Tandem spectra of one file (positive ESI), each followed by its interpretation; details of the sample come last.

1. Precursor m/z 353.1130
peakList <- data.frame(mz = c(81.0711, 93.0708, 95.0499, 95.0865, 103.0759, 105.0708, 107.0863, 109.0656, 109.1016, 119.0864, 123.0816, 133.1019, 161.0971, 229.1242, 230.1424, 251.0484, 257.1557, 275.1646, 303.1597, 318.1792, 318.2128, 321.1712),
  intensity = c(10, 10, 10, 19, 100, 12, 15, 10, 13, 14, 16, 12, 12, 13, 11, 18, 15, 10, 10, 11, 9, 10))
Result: Tentative composition C17H22O6P+. This scan alone may not settle the call. Confidence 0.63. Eluted at 5.1 min.
Peak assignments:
  m/z 257.1557 C17H21O2+ loss of HO4P
  m/z 251.0484 C12H12O4P+ loss of C5H10O2
  m/z 229.1242 C15H17O2+ loss of C2H5O4P
  m/z 161.0971 C11H13O+ loss of C6H9O5P
  m/z 133.1019 C10H13+
  m/z 123.0816 C8H11O+
  m/z 119.0864 C9H11+
  m/z 109.1016 C8H13+
  m/z 109.0656 C7H9O+
  m/z 107.0863 C8H11+
  m/z 105.0708 C8H9+
  m/z 103.0759 C5H11O2+
  m/z 95.0865 C7H11+
  m/z 95.0499 C6H7O+
  m/z 93.0708 C7H9+
  m/z 81.0711 C6H9+
Chance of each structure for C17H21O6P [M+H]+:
  COCCOCCOP(=O)(Oc1ccccc1)Oc1ccccc1 (in silico), p=10%
  none of these, p=90%

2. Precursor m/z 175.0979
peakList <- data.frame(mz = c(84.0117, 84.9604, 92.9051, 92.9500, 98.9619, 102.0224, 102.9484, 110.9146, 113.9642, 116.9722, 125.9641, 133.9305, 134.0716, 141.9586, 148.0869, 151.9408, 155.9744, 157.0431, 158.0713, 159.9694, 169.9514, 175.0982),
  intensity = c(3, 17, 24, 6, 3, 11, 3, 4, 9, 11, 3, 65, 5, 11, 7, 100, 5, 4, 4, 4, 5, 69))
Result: Tentative composition C9H11N4+. May be an in-source fragment. Some main peaks are unassigned, so the spectrum may be mixed. Eluted at 14.1 min.

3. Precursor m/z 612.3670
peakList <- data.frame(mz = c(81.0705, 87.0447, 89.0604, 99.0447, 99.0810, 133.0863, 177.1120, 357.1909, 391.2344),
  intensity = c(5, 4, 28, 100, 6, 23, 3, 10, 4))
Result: Candidate ion formulas, none certain: C32H55NO8P+, score 0.68. Top candidate: [M+H]+ of C32H54NO8P. Assuming C32H55NO8P+: fragment formulas: 99.0810 C6H11O+, 99.0447 C5H7O2+, 87.0447 C4H7O2+, 81.0705 C6H9+. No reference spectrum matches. Eluted at 4.7 min.

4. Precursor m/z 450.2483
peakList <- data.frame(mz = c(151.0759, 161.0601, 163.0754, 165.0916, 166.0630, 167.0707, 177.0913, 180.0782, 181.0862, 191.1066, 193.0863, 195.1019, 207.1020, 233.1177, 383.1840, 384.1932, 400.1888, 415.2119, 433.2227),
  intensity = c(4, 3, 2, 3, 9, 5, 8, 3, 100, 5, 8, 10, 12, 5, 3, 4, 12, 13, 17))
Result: Tentative composition C24H36NO7+. Confidence 0.84. Eluted at 5.1 min.
Peak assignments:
  m/z 433.2227 C24H33O7+ loss of NH3
  m/z 415.2119 C24H31O6+ loss of H2O + NH3
  m/z 400.1888 C23H28O6+•
  m/z 233.1177 C14H17O3+
  m/z 207.1020 C12H15O3+
  m/z 195.1019 C11H15O3+
  m/z 193.0863 C11H13O3+
  m/z 191.1066 C12H15O2+
  m/z 181.0862 C10H13O3+
  m/z 177.0913 C11H13O2+
  m/z 167.0707 C9H11O3+
  m/z 151.0759 C9H11O2+

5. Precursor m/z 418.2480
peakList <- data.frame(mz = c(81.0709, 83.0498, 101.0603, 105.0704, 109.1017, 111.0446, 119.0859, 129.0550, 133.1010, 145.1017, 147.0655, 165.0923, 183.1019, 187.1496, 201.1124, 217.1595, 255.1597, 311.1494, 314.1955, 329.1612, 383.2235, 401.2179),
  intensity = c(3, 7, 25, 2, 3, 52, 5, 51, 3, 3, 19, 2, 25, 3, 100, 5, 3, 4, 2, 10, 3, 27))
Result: Likely magnesium adduct ion: MgC17H38N4O4S+. Confidence 0.56. Eluted at 5.3 min.

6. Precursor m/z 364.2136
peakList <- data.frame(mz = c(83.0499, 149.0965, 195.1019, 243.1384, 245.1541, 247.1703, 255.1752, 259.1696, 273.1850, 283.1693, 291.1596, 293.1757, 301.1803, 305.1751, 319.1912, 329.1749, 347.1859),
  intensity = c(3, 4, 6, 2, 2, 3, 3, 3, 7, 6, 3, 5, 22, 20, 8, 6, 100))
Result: C20H30NO5+; most likely C20H26O5 as [M+NH4]+. No structure assigned. Confidence 0.88. Eluted at 5.0 min.
Peak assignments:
  m/z 347.1859 C20H27O5+ loss of NH3
  m/z 329.1749 C20H25O4+ loss of H2O + NH3
  m/z 319.1912 C19H27O4+ loss of CH3NO
  m/z 305.1751 C18H25O4+ loss of C2H5NO
  m/z 301.1803 C19H25O3+ loss of CH5NO2
  m/z 293.1757 C17H25O4+ loss of C3H5NO
  m/z 283.1693 C19H23O2+ loss of CH7NO3
  m/z 273.1850 C18H25O2+ loss of C2H5NO3
  m/z 195.1019 C11H15O3+ loss of C9H15NO2
  m/z 149.0965 C10H13O+

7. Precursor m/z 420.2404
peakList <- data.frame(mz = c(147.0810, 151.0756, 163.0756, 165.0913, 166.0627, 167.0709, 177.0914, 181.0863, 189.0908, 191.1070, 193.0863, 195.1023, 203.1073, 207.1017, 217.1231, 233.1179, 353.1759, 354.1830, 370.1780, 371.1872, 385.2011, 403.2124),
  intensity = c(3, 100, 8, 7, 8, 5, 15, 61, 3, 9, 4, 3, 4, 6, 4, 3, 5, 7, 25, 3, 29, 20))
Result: Candidate ion formulas, none certain: C23H34NO6+, score 0.23. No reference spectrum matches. Eluted at 5.1 min.

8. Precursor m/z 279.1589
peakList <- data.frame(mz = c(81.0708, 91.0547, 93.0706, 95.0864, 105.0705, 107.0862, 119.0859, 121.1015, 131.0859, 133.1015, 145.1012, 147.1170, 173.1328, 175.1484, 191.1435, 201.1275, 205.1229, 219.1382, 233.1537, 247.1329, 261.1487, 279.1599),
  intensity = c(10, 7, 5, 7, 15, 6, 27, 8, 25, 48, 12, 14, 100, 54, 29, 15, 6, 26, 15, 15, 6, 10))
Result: Composition C16H23O4+; not identified further. This scan alone may not settle the call. Confidence 0.97. Eluted at 5.3 min.
Peak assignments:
  m/z 279.1599 precursor
  m/z 261.1487 C16H21O3+ loss of H2O
  m/z 247.1329 C15H19O3+ loss of CH4O
  m/z 233.1537 C15H21O2+ loss of CH2O2
  m/z 219.1382 C14H19O2+ loss of C2H4O2
  m/z 205.1229 C13H17O2+ loss of C3H6O2
  m/z 201.1275 C14H17O+ loss of C2H6O3
  m/z 191.1435 C13H19O+ loss of C3H4O3
  m/z 175.1484 C13H19+ loss of C3H4O4
  m/z 173.1328 C13H17+ loss of C3H6O4
  m/z 147.1170 C11H15+ loss of C5H8O4
  m/z 145.1012 C11H13+ loss of C5H10O4
  m/z 133.1015 C10H13+ loss of C6H10O4
  m/z 131.0859 C10H11+ loss of C6H12O4
  m/z 121.1015 C9H13+ loss of C7H10O4
  m/z 119.0859 C9H11+ loss of C7H12O4
  m/z 107.0862 C8H11+ loss of C8H12O4
  m/z 105.0705 C8H9+ loss of C8H14O4
  m/z 95.0864 C7H11+ loss of C9H12O4
  m/z 93.0706 C7H9+ loss of C9H14O4
  m/z 91.0547 C7H7+ loss of C9H16O4
  m/z 81.0708 C6H9+ loss of C10H14O4

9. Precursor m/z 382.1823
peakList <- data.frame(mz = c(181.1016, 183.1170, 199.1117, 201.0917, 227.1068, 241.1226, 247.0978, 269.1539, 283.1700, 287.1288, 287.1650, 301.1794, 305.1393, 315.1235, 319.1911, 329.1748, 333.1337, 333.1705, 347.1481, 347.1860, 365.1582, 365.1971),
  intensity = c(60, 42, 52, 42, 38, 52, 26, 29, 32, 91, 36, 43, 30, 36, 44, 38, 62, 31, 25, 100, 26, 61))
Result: Precursor loses NH3 to 365.1582. Formula: undetermined. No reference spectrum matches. Eluted at 4.8 min.

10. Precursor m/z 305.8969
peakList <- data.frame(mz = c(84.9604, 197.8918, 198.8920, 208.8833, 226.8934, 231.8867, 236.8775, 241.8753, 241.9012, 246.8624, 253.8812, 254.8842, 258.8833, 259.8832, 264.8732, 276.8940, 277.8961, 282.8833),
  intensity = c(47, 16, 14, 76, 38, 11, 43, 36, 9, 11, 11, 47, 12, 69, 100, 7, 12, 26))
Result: Likely inorganic or metal-containing ion. Confidence 0.80. Eluted at 14.2 min.

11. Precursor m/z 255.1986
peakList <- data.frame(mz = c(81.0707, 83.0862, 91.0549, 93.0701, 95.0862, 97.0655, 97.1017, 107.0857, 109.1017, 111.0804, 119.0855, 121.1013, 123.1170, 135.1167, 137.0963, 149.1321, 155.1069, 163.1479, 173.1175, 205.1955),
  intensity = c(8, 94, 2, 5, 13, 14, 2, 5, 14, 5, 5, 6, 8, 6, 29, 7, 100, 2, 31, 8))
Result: Formula: undetermined. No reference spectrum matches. Eluted at 5.7 min.

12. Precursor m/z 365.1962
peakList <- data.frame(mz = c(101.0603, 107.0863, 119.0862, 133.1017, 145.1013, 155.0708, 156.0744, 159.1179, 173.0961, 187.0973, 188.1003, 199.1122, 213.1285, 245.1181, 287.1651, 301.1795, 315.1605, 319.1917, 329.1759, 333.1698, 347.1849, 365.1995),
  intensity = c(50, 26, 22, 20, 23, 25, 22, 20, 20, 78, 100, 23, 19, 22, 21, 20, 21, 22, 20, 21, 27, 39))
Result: C20H29O6+; most likely C20H28O6 as [M+H]+. No structure assigned. Confidence 0.84. Eluted at 4.8 min.
Peak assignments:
  m/z 365.1995 precursor
  m/z 347.1849 C20H27O5+ loss of H2O
  m/z 333.1698 C19H25O5+ loss of CH4O
  m/z 329.1759 C20H25O4+ loss of 2 H2O
  m/z 319.1917 C19H27O4+ loss of CH2O2
  m/z 315.1605 C19H23O4+ loss of CH6O2
  m/z 301.1795 C19H25O3+ loss of CH2O2 + H2O
  m/z 287.1651 C18H23O3+ loss of C2H6O3
  m/z 245.1181 C15H17O3+ loss of C5H12O3
  m/z 213.1285 C15H17O+ loss of C5H12O5
  m/z 199.1122 C14H15O+ loss of C6H14O5
  m/z 187.0973 C9H15O4+ loss of C11H14O2
  m/z 173.0961 C12H13O+ loss of C8H16O5
  m/z 159.1179 C12H15+
  m/z 155.0708 C8H11O3+
  m/z 145.1013 C11H13+
  m/z 133.1017 C10H13+
  m/z 119.0862 C9H11+
  m/z 107.0863 C8H11+
  m/z 101.0603 C5H9O2+
Chance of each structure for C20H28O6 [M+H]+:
  CC1CC(O)C2C3(C)CCCC2(COC3=O)C12CCC1(CCOC1=O)O2, p=21%
  Amarolide, CC1CC(O)C(=O)C2(C)C1CC1OC(=O)CC3C(C)C(=O)C(O)C2C13C, p=9%
  CC1CC2OC(=O)C3(C)C(=O)CCC(C)(C23)C12CCC1(COC(O)C1)O2, p=5%
  CC12CCCC34COC(C)(CC(OC1=O)C23)C41CCC2(COC(O)C2)O1, p=4%
  none of these, p=61%

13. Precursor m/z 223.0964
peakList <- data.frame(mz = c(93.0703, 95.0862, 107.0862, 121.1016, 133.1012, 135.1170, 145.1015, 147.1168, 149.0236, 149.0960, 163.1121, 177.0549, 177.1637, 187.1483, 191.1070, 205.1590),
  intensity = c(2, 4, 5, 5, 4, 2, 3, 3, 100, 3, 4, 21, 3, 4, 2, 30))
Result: [M+H]+ of C12H14O4; a weak lead is Diethyl phthalate, CCOC(=O)c1ccccc1C(=O)OCC or something close to it. Confidence 0.58. Eluted at 5.1 min.
Peak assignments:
  m/z 177.0549 C10H9O3+ loss of C2H6O
  m/z 149.0236 C8H5O3+ loss of C4H10O
  m/z 121.1016 C9H13+ loss of C3H2O4
  m/z 107.0862 C8H11+ loss of C4H4O4
Chance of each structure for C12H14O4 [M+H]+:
  Diethyl phthalate, CCOC(=O)c1ccccc1C(=O)OCC, p=45%
  none of these, p=55%

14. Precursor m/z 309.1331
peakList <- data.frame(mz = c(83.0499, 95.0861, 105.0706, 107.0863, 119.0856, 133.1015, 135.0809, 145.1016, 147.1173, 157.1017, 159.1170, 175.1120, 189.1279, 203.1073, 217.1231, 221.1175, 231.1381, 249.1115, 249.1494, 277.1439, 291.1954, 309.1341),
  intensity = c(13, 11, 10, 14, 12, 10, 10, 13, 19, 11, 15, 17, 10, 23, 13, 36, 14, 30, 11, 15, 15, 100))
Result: C16H21O6+; most likely C16H20O6 as [M+H]+. No structure assigned. This scan alone may not settle the call. Confidence 0.76. Eluted at 4.8 min.
Peak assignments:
  m/z 309.1341 precursor
  m/z 231.1381 C15H19O2+ loss of CH2O4
  m/z 221.1175 C13H17O3+ loss of C3H4O3
  m/z 217.1231 C14H17O2+ loss of C2H4O4
  m/z 203.1073 C13H15O2+ loss of C3H6O4
  m/z 189.1279 C13H17O+ loss of C3H4O5
  m/z 175.1120 C12H15O+ loss of C4H6O5
  m/z 159.1170 C12H15+ loss of C4H6O6
  m/z 157.1017 C12H13+ loss of C4H8O6
  m/z 147.1173 C11H15+ loss of C5H6O6
  m/z 145.1016 C11H13+ loss of C5H8O6
  m/z 135.0809 C9H11O+ loss of C7H10O5
  m/z 133.1015 C10H13+ loss of C6H8O6
  m/z 119.0856 C9H11+ loss of C7H10O6
  m/z 107.0863 C8H11+
  m/z 105.0706 C8H9+
  m/z 95.0861 C7H11+
  m/z 83.0499 C5H7O+

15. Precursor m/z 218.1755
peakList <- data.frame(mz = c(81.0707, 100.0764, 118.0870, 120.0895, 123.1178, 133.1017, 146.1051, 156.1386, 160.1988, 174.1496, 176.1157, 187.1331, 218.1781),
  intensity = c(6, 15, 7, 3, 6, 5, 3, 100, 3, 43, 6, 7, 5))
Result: C11H24NO3+; most likely C11H23NO3 as [M+H]+. No structure assigned. Confidence 0.77. Eluted at 4.8 min.
Peak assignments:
  m/z 218.1781 precursor
  m/z 187.1331 C10H19O3+ loss of CH5N
  m/z 174.1496 C9H20NO2+ loss of C2H4O
  m/z 156.1386 C9H18NO+ loss of C2H6O2
  m/z 133.1017 C10H13+ loss of CH11NO3
  m/z 123.1178 C9H15+ loss of C2H9NO3
  m/z 118.0870 C5H12NO2+ loss of C6H12O
  m/z 100.0764 C5H10NO+ loss of C6H14O2
  m/z 81.0707 C6H9+ loss of C5H15NO3

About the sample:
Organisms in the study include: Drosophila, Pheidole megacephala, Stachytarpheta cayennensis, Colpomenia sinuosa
MS platform: Q Exactive
This injection: material: seawater dissolved organic matter; extract: methanol (100%); latitude and longitude as deposited: 21.59 N, 157.96 W; method: C18 reverse phase, positive mode, Q Exactive
Data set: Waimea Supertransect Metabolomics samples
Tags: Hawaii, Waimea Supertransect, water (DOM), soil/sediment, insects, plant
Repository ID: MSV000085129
